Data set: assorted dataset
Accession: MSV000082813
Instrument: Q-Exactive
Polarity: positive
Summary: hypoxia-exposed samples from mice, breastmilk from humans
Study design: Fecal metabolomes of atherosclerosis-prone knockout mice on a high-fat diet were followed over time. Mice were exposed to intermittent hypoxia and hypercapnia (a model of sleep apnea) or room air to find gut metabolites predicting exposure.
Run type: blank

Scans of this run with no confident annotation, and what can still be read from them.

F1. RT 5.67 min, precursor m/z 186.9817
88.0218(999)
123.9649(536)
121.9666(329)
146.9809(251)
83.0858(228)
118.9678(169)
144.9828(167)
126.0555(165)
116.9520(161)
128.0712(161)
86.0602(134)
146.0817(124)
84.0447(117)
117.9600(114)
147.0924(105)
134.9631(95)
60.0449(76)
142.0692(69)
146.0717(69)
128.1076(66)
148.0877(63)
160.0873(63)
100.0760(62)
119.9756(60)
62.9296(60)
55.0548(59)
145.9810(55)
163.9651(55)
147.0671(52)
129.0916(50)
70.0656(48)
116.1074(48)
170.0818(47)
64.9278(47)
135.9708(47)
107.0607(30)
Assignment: Unassigned.

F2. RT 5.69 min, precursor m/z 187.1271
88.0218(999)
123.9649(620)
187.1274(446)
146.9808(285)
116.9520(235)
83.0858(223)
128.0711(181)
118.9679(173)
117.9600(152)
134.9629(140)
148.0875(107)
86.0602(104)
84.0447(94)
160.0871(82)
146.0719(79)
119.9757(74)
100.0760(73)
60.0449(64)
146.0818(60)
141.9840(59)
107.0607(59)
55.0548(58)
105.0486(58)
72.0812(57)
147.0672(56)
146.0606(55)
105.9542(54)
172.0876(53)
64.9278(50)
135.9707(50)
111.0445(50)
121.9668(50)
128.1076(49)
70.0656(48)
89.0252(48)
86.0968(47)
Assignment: Best ion formula, uncertain: C9H19N2S+. The call may need more than this one scan.

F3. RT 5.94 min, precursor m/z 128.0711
88.0759(999)
111.0920(671)
87.0555(515)
70.0656(468) (C4H8N+)
86.0602(416) (C4H8NO+)
59.0609(312)
84.0810(270) (C5H10N+)
58.0657(257) (C3H8N+)
82.0654(239) (C5H8N+)
128.0710(189) (C6H10NO2+ precursor)
85.0763(186)
60.0449(179) (C2H6NO+)
86.0066(144)
85.0398(129)
69.0339(109) (C4H5O+)
83.0606(106)
100.0871(106)
81.0450(91)
87.0918(87)
100.0758(87) (C5H10NO+)
86.0966(78)
110.0605(78) (C6H8NO+)
84.0446(74) (C4H6NO+)
111.0557(70)
111.9686(65)
55.0548(61) (C4H7+)
70.0292(59) (C3H4NO+)
72.0812(43) (C4H10N+)
56.0500(42) (C3H6N+)
110.0716(42)
112.0954(41)
68.0499(39)
112.0760(35)
109.0227(34)
99.0919(33)
86.0351(31)
Assignment: Best ion formula, uncertain: C6H10NO2+.

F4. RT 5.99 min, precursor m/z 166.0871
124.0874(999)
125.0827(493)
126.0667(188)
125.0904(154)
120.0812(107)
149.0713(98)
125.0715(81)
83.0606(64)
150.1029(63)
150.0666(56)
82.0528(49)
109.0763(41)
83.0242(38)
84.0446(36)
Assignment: Best ion formula, uncertain: C9H12NO2+.

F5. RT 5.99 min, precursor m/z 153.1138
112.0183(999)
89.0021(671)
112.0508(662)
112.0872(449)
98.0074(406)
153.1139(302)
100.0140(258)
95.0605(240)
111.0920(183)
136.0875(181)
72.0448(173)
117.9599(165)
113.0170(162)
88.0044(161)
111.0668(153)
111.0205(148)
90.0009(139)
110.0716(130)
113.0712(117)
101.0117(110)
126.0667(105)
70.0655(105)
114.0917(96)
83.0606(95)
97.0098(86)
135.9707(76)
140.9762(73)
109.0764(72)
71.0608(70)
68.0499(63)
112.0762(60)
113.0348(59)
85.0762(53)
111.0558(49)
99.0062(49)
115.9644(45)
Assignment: Best ion formula, uncertain: C7H13N4+. This ion alone may not settle the call. Much of the strong signal is not assigned to this ion.

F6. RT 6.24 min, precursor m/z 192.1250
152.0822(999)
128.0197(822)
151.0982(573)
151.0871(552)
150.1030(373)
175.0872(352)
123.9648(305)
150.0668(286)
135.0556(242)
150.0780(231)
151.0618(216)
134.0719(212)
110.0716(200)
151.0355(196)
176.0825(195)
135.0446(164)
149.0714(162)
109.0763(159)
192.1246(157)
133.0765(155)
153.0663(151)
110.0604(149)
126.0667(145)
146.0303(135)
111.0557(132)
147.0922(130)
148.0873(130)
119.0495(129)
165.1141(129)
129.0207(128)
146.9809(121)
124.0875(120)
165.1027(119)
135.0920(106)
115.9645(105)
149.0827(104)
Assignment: Best ion formula, uncertain: C9H14N5+. The call may need more than this one scan. Much of the strong signal is not assigned to this ion.

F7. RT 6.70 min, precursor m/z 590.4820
576.4418(999)
124.0068(746) (C2H6NO3S+)
348.2572(674) (C18H38NO3S+)
352.2517(627) (C17H38NO4S+)
334.2413(626) (C17H36NO3S+)
366.2677(514) (C18H40NO4S+)
577.4445(256)
95.0856(244) (C7H11+)
81.0700(216) (C6H9+)
109.1015(174) (C8H13+)
349.2592(152)
335.2441(144)
69.0703(136) (C5H9+)
83.0857(124) (C6H11+)
202.1235(114) (C13H16NO+)
97.1013(110) (C7H13+)
353.2562(108)
367.2704(101)
123.1172(97) (C9H15+)
572.4722(95) (C33H66NO4S+)
308.2946(83) (C20H38NO+)
252.2691(83) (C17H34N+)
67.0546(52) (C5H7+)
57.0704(51) (C4H9+)
266.2842(50) (C18H36N+)
105.9960(47) (C2H4NO2S+)
310.3104(41) (C20H40NO+)
217.1464(38)
71.0858(38)
70.0654(37)
256.2629(36)
85.1014(33)
55.0548(31)
Assignment: Ion formula C33H68NO5S+; adduct and structure open.

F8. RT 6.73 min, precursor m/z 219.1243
155.9337(999)
219.1244(576) (C11H15N4O+ precursor)
178.0981(492) (C9H12N3O+)
137.9235(457)
202.0983(331) (C11H12N3O+)
179.0935(320) (C8H11N4O+)
177.1142(313)
178.9499(289)
177.0777(280) (C8H9N4O+)
179.0822(240)
161.0711(217) (C9H9N2O+)
160.0870(210) (C9H10N3+)
153.9372(182)
161.0823(182) (C8H9N4+)
136.0876(178) (C7H10N3+)
203.0934(176) (C10H11N4O+)
178.0610(160)
177.1027(156) (C10H13N2O+)
137.0719(133) (C7H9N2O+)
174.1032(95) (C10H12N3+)
178.1094(94)
151.0981(90) (C7H11N4+)
149.0712(90) (C8H9N2O+)
162.0665(88) (C8H8N3O+)
136.0511(87) (C6H6N3O+)
201.1144(86) (C11H13N4+)
137.1080(85) (C8H13N2+)
137.0830(84) (C6H9N4+)
191.0934(81) (C9H11N4O+)
192.1139(81) (C10H14N3O+)
161.1077(78) (C10H13N2+)
178.0729(75)
133.0767(72) (C8H9N2+)
173.9448(71)
150.1027(67) (C8H12N3+)
135.0919(66) (C8H11N2+)
Assignment: Best ion formula, uncertain: C11H15N4O+. The call may need more than this one scan.

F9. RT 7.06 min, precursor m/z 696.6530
60.0449(999) (C2H6NO+)
262.2532(644) (C18H32N+)
280.2638(496) (C18H34NO+)
59.0496(327) (C3H7O+)
678.6392(250) (C43H84NO4+)
298.2743(241) (C18H36NO2+)
81.0701(178) (C6H9+)
95.0857(171) (C7H11+)
83.0857(140) (C6H11+)
679.6431(127)
67.0546(122) (C5H7+)
69.0703(122) (C5H9+)
263.2563(122)
119.0859(118) (C9H11+)
109.1014(115) (C8H13+)
133.1018(107) (C10H13+)
281.2672(99)
93.0701(94) (C7H9+)
121.1017(93) (C9H13+)
71.0858(91) (C5H11+)
97.1013(82) (C7H13+)
263.2374(81) (C18H31O+)
105.0702(80) (C8H9+)
79.0545(76) (C6H7+)
107.0857(74) (C8H11+)
91.0544(72) (C7H7+)
57.0704(70) (C4H9+)
55.0548(69) (C4H7+)
245.2269(68) (C18H29+)
250.2536(62) (C17H32N+)
90.0551(61) (C3H8NO2+)
117.0914(60) (C6H13O2+)
299.2778(56)
135.1173(55) (C10H15+)
57.0341(53) (C3H5O+)
72.0447(53) (C3H6NO+)
Assignment: Likely formula C43H85NO5 ([M+H]+, ion C43H86NO5+).

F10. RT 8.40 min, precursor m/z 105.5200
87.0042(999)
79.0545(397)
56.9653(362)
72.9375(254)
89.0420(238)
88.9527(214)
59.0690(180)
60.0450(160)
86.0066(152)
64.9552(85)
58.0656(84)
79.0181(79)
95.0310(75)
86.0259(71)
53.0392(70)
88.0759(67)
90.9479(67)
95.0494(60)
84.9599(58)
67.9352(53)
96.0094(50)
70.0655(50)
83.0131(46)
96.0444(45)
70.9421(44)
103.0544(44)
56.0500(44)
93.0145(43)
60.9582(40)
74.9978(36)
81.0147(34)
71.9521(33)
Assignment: Not annotated.
